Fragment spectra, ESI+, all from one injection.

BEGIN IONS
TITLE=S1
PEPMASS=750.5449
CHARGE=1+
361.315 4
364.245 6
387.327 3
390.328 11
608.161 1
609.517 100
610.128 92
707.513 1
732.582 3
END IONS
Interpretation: Tentative composition C43H77NO7P+. Likely class: Glycerophospholipids. Estimated probability 0.85. RT = 1207 s

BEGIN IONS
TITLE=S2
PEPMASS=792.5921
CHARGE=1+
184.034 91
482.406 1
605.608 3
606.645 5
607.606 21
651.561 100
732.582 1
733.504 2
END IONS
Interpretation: Ion C46H83NO7P+, likely [M+H]+ of C46H82NO7P; structure open. Likely class: Glycerophospholipids. A better scan would help confirm this. Estimated probability 0.82. RT = 1184 s.
Peak formulas, by exact mass: 651.561: C43H73NO3+•; 607.606: C40H79O3+

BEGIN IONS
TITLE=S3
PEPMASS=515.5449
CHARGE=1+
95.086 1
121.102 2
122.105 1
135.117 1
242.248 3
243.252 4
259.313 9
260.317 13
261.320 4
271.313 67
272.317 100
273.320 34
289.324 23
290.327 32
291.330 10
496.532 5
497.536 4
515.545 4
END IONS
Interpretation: Likely inorganic or metal-containing ion. A better scan would help confirm this. Estimated probability 0.78. RT = 1194 s

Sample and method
Organism: Homo sapiens
Instrument: LTQ Orbitrap Velos
Study design: Lipidomics of human HEK293T cells to see how SARS-CoV-2 changes host lipids. Cells were either infected with SARS-CoV-2 or mock-infected, or transfected with individual viral proteins or an empty vector control.
Sample: time: 48 h; strain: HEK293T; material: cells; treatment: GFP plasmid
Data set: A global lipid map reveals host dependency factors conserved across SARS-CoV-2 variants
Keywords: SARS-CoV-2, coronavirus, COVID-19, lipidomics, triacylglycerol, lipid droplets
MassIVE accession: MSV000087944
